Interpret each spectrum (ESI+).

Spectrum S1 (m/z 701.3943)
87.044:2[C4H7O2+] 89.060:10[C4H9O2+ from *CCOCCO] 90.063:1 98.002:1 133.086:5[C6H13O3+ from *CCOCCOCCO] 134.090:2 167.071:1[C9H11O3+] 181.050:5[C9H9O4+] 467.148:1 532.632:1 554.845:1 629.909:1 701.394:100[C30H62NaO16+ precursor]
Identity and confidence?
Likely HO-PEG15-OH, OCCOCCOCCOCCOCCOCCOCCOCCOCCOCCOCCOCCOCCOCCOCCO (C30H62O16, [M+Na]+). Another ion of the same compound would help confirm this. Confidence 0.82. Observed at 134 s.

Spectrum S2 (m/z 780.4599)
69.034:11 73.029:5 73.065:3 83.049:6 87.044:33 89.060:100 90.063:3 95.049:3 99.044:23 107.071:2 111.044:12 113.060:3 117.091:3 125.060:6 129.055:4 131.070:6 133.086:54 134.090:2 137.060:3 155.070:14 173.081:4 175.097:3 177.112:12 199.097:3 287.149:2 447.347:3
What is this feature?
Low-mass fragments fit 89.060 C4H9O2+, 87.044 C4H7O2+, 73.029 C3H5O2+. Commonly read as 89.060 (polyethylene glycol unit), though other structures fit. Observed at 134 s.

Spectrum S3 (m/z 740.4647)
73.065:3 87.044:18[C4H7O2+] 89.060:100[C4H9O2+ from *CCOCCO] 90.063:4 117.091:2 131.070:4[C6H11O3+] 133.086:52[C6H13O3+ from *CCOCCOCCO] 134.089:3 175.097:3 177.112:12[C8H17O4+ from *CCOCCOCCOCCO]
Identity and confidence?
Likely HO-PEG16-OH, OCCOCCOCCOCCOCCOCCOCCOCCOCCOCCOCCOCCOCCOCCOCCOCCO (C32H66O17, [M+NH4]+). Class: Organooxygen compounds. Confidence 0.84. Observed at 135 s.
Chance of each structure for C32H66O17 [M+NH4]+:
- HO-PEG16-OH, OCCOCCOCCOCCOCCOCCOCCOCCOCCOCCOCCOCCOCCOCCOCCOCCO 84%
- other 16%

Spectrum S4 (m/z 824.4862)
69.034:11[C4H5O+] 73.029:5[C3H5O2+] 73.065:3 83.049:5[C5H7O+] 87.044:33[C4H7O2+] 89.060:100[C4H9O2+] 90.063:3 95.049:3 99.044:21[C5H7O2+] 107.070:3 111.044:11[C6H7O2+] 113.060:3 117.091:4 125.060:5[C7H9O2+] 129.055:3 131.070:6[C6H11O3+] 133.086:54[C6H13O3+] 134.090:2 137.060:3 155.070:13[C8H11O3+] 173.081:4[C8H13O4+] 175.097:4 177.112:14[C8H17O4+] 199.097:3 447.346:3
Which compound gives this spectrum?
Ion formula probably C36H74NO19+. Confidence 0.59. Observed at 136 s.
Chance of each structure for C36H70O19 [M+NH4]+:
- OCCOCCOCCOCCOCCOCCOCCOCCOC1COC2C(OCCOCCOCCOCCOCCOCCOCCO)COC12 (in silico) 9%
- OCCOCCOCCOCCOCCOCCOCCOCCOCCOC1COC2C(OCCOCCOCCOCCOCCOCCO)COC12 (in silico) 3%
- other 88%

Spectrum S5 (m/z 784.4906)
73.065:3 87.044:20[C4H7O2+] 89.060:100[C4H9O2+ from *CCOCCO] 90.063:3 117.091:2 131.070:5[C6H11O3+] 133.086:56[C6H13O3+ from *CCOCCOCCO] 134.089:3 175.097:3 177.112:14[C8H17O4+ from *CCOCCOCCOCCO]
Which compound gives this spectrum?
Likely HO-PEG17-OH, OCCOCCOCCOCCOCCOCCOCCOCCOCCOCCOCCOCCOCCOCCOCCOCCOCCO (C34H70O18, [M+NH4]+). Class: Organooxygen compounds. Confidence 0.87. Observed at 137 s.
Chance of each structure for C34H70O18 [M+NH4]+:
- HO-PEG17-OH, OCCOCCOCCOCCOCCOCCOCCOCCOCCOCCOCCOCCOCCOCCOCCOCCOCCO 87%
- other 13%

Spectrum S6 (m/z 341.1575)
59.050:2[C3H7O+] 71.050:2[C4H7O+] 74.097:8 81.070:2[C6H9+] 85.065:2[C5H9O+] 87.044:2[C4H7O2+] 89.060:12[C4H9O2+] 93.070:3[C7H9+] 95.049:2[C6H7O+] 95.086:2[C7H11+] 97.065:4[C6H9O+] 99.044:5[C5H7O2+] 105.034:3[C7H5O+] 107.049:2[C7H7O+] 107.086:3[C8H11+] 109.065:3[C7H9O+] 111.080:3[C7H11O+] 123.080:4[C8H11O+] 125.096:3[C8H13O+] 127.075:3[C7H11O2+] 131.107:3[C7H15O2+] 133.086:4[C6H13O3+] 133.101:2[C10H13+] 135.080:3[C9H11O+] 139.074:3[C6H12NaO2+] 149.097:3[C10H13O+ (loss of C5H13NaO6)] 151.075:2[C9H11O2+ (loss of C6H15NaO5)] 153.091:4[C9H13O2+ (loss of C6H13NaO5)] 161.096:2[C11H13O+ (loss of C4H13NaO6)] 163.112:2[C11H15O+ (loss of C4H11NaO6)] 178.087:2 183.101:2[C10H15O3+ (loss of C5H11NaO4)] 267.157:11[C13H24NaO4+ (loss of C2H2O3)] 323.185:2 325.222:3 341.158:100[C15H26NaO7+ precursor]
Annotation?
Ion formula probably C15H26NaO7+. Another ion of the same compound would help confirm this. Confidence 0.83. Observed at 138 s.

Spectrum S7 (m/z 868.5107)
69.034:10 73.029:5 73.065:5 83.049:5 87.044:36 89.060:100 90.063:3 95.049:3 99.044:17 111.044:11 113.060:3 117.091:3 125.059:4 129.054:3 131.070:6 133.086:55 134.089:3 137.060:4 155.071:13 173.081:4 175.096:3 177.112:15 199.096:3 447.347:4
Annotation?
Low-mass fragments fit 89.060 C4H9O2+, 87.044 C4H7O2+, 73.029 C3H5O2+. Commonly read as 89.060 (polyethylene glycol unit), though other structures fit. Observed at 139 s.

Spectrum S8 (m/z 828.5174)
73.065:3 87.044:21[C4H7O2+] 89.060:100[C4H9O2+ from *CCOCCO] 90.063:3 117.091:2 131.071:5[C6H11O3+] 133.086:53[C6H13O3+ from *CCOCCOCCO] 134.089:3 175.097:3 177.112:12[C8H17O4+ from *CCOCCOCCOCCO] 447.348:3 453.111:6 471.123:5
What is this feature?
Likely OCCOCCOCCOCCOCCOCCOCCOCCOCCOCCOCCOCCOCCOCCOCCOCCOCCOCCO (C36H74O19, [M+NH4]+). Class: Organooxygen compounds. Confidence 0.70. Observed at 139 s.
Chance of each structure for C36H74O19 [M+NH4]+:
- OCCOCCOCCOCCOCCOCCOCCOCCOCCOCCOCCOCCOCCOCCOCCOCCOCCOCCO 70%
- other 30%

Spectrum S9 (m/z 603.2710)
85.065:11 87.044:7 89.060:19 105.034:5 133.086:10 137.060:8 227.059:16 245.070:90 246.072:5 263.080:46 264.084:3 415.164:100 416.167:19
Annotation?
Low-mass fragments fit 89.060 C4H9O2+, 87.044 C4H7O2+. Commonly read as 89.060 (polyethylene glycol unit), though other structures fit. Observed at 141 s.

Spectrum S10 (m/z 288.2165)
71.049:6[C4H7O+] 74.061:3 81.070:5[C6H9+] 84.045:4 93.070:4[C7H9+ (loss of C8H21NO4)] 95.086:6[C7H11+ (loss of C8H19NO4)] 97.065:4 99.044:9[C5H7O2+ (loss of C10H23NO2)] 100.076:3 107.086:5[C8H11+ (loss of C7H19NO4)] 109.065:3 109.102:6[C8H13+ (loss of C7H17NO4)] 116.071:5 119.086:6[C9H11+ (loss of C6H19NO4)] 121.065:3 121.101:5[C9H13+ (loss of C6H17NO4)] 123.081:4[C8H11O+ (loss of C7H19NO3)] 123.117:4 125.096:4 127.075:4[C7H11O2+ (loss of C8H19NO2)] 133.102:5[C10H13+ (loss of C5H17NO4)] 137.096:15[C9H13O+ (loss of C6H17NO3)] 145.101:4 147.117:5[C11H15+ (loss of C4H15NO4)] 149.096:8[C10H13O+ (loss of C5H17NO3)] 165.128:4 189.127:8[C13H17O+ (loss of C2H13NO3)] 207.138:78[C13H19O2+ (loss of C2H11NO2)] 208.143:11 210.121:3 225.149:100[C13H21O3+ (loss of C2H9NO)] 226.153:16 235.133:3 252.132:3 269.136:6 270.141:4
What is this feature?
C15H30NO4+; most likely C15H26O4 as [M+NH4]+. No structure assigned. Confidence 0.80. Observed at 142 s.

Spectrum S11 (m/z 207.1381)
55.055:14[C4H7+ (loss of C9H12O2)] 57.070:25[C4H9+ (loss of C9H10O2)] 71.050:5[C4H7O+ (loss of C9H12O)] 73.065:5[C4H9O+ (loss of C9H10O)] 83.086:6[C6H11+ (loss of C7H8O2)] 84.960:88 89.060:100 90.063:5 93.070:4[C7H9+ (loss of C6H10O2)] 99.044:4 101.096:14[C6H13O+ (loss of C7H6O)] 102.970:14 107.071:4 107.086:5[C8H11+ (loss of C5H8O2)] 119.086:8[C9H11+ (loss of C4H8O2)] 120.981:4 121.065:4[C8H9O+ (loss of C5H10O)] 121.101:4[C9H13+ (loss of C4H6O2)] 123.081:4 125.986:19 133.086:12 143.997:36 145.122:4 147.044:5 147.117:9[C11H15+ (loss of C2H4O2)] 148.087:4 149.060:6[C9H9O2+ (loss of C4H10)] 149.096:33[C10H13O+ (loss of C3H6O)] 150.100:4 151.097:8 161.096:4[C11H13O+ (loss of C2H6O)] 165.114:18 165.128:5[C11H17O+ (loss of C2H2O)] 166.097:4 189.127:12[C13H17O+ (loss of H2O)] 207.139:69[C13H19O2+ precursor]
What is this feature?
C13H19O2+; most likely C13H18O2 as [M+H]+. No structure assigned. This scan alone may not settle the call. Confidence 0.76. Observed at 142 s.

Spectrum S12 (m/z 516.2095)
76.022:9[C2H6NS+] 81.070:6[C6H9+] 85.065:5[C5H9O+] 87.044:9[C4H7O2+] 89.060:25 95.085:6[C7H11+] 103.039:4[C4H7O3+] 107.086:5[C8H11+] 109.101:4[C8H13+] 111.081:10[C7H11O+] 121.101:5[C9H13+] 122.027:100[C3H8NO2S+] 133.086:13 133.101:7[C10H13+] 135.117:5[C10H15+] 145.101:11[C11H13+] 147.117:8[C11H15+] 157.102:9[C12H13+] 159.117:18[C12H15+] 161.133:4[C12H17+] 171.117:5[C13H15+] 173.133:5[C13H17+] 183.117:5[C14H15+] 197.133:7[C15H17+] 209.133:9[C16H17+] 213.165:4[C16H21+] 223.149:8[C17H19+] 253.196:5[C19H25+] 255.212:6[C19H27+] 279.211:20[C21H27+] 280.214:5 297.221:30[C21H29O+] 298.224:5 395.190:22[C21H31O5S+ (loss of C3H7NO2S)] 396.193:6 499.183:14[C24H35O7S2+ (loss of NH3)]
What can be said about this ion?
C24H38NO7S2+; most likely C24H37NO7S2 as [M+H]+. No structure assigned. Confidence 0.70. Observed at 142 s.
Chance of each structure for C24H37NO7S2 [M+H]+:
- CC(=O)C1C(SCC(N)C(=O)O)CC2C3CC=C4CC(OS(=O)(=O)O)CCC4(C)C3CCC21C (in silico) 15%
- other 85%

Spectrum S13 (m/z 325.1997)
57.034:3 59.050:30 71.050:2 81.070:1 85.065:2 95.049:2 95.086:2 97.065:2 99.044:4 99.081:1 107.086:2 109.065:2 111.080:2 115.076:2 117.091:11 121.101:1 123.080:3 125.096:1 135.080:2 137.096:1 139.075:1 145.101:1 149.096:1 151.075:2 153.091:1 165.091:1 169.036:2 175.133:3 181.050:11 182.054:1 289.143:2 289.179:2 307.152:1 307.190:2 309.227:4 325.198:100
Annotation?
Tentative formulas, best first: C18H29O5+ 0.83. Under C18H29O5+: main product ions: 307.190 C18H27O4+, 289.179 C18H25O3+, 181.050 C9H9O4+, 175.133 C9H19O3+, 165.091 C10H13O2+, 153.091 C9H13O2+, 151.075 C9H11O2+, 149.096 C10H13O+, 145.101 C11H13+, 139.075 C8H11O2+, 137.096 C9H13O+, 135.080 C9H11O+, 125.096 C8H13O+, 123.080 C8H11O+, 121.101 C9H13+, 117.091 C6H13O2+, 115.076 C6H11O2+, 111.080 C7H11O+, 109.065 C7H9O+, 107.086 C8H11+, 99.081 C6H11O+, 99.044 C5H7O2+, 97.065 C6H9O+, 95.086 C7H11+, 95.049 C6H7O+, 85.065 C5H9O+, 81.070 C6H9+, 71.050 C4H7O+, 59.050 C3H7O+, 57.034 C3H5O+. Observed at 144 s.

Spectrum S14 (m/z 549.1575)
57.034:2 73.029:5[C3H5O2+] 81.070:2 87.044:14[C4H7O2+] 89.060:66[C4H9O2+] 90.063:5 95.049:2 101.060:4[C5H9O2+] 107.086:2 113.060:2 121.064:2 123.080:2 126.022:14 127.076:2 133.086:33[C6H13O3+] 134.089:4 140.068:7 145.086:8[C7H13O3+] 149.096:2 159.116:2 177.112:7[C8H17O4+] 181.050:8[C9H9O4+] 191.031:2 208.064:2 220.034:6 227.143:2 235.148:2 317.225:5 335.237:12 336.242:2 353.251:2 447.348:2 460.257:9 478.263:11 479.265:2 549.158:100[C24H30NaO13+ precursor]
Which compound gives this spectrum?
Ion formula probably C24H30NaO13+. Confidence 0.81. Observed at 144 s.

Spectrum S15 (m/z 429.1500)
69.070:4 73.029:4[C3H5O2+] 81.070:5[C6H9+] 85.065:4[C5H9O+] 87.044:5[C4H7O2+] 87.081:9[C5H11O+] 89.060:59[C4H9O2+] 95.049:6[C6H7O+] 95.086:6[C7H11+] 97.065:5[C6H9O+] 99.044:12[C5H7O2+] 107.086:7[C8H11+] 109.065:6[C7H9O+] 111.080:4 121.101:6[C9H13+] 123.080:7[C8H11O+] 125.060:4[C7H9O2+] 125.096:7[C8H13O+] 127.076:5[C7H11O2+] 131.107:12[C7H15O2+] 133.086:27[C6H13O3+] 145.101:5[C11H13+] 153.091:5[C9H13O2+] 159.117:4[C12H15+] 165.091:9[C10H13O2+] 177.112:7[C8H17O4+] 183.102:7[C10H15O3+] 209.118:5[C12H17O3+] 217.049:5 232.071:100[C11H13NaO4+•] 233.075:10 331.192:5 349.203:9 367.212:8 413.274:6 429.154:82[C21H26NaO8+ precursor]
Annotation?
[M+Na]+ of C21H26O8; a weak lead is COc1cc(C(O)C(CO)Oc2c(OC)cc(C=CCO)cc2OC)ccc1O or something close to it. Confidence 0.50. Observed at 145 s.
Chance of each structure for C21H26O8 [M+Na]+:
- COc1cc(C(O)C(CO)Oc2c(OC)cc(C=CCO)cc2OC)ccc1O 38%
- other 62%

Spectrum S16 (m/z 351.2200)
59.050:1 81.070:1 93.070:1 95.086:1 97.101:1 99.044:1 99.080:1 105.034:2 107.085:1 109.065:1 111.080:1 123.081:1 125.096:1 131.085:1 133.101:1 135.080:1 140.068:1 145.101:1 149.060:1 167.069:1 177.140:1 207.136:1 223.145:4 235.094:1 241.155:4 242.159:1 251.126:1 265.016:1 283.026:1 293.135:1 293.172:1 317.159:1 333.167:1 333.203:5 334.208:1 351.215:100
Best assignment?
Low-mass fragments fit 145.101 C11H13+, 133.101 C10H13+, 131.085 C10H11+, 107.085 C8H11+, 97.101 C7H13+, 95.086 C7H11+, 93.070 C7H9+, 81.070 C6H9+, 59.050 C3H7O+. Observed at 146 s.

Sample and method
Organism or sample type: Homo sapiens
MS platform: Q Exactive
Sample: extract: ethanol-water (9:1); method: C18 reverse phase, positive ESI, Q Exactive; material: feces; time: day 7
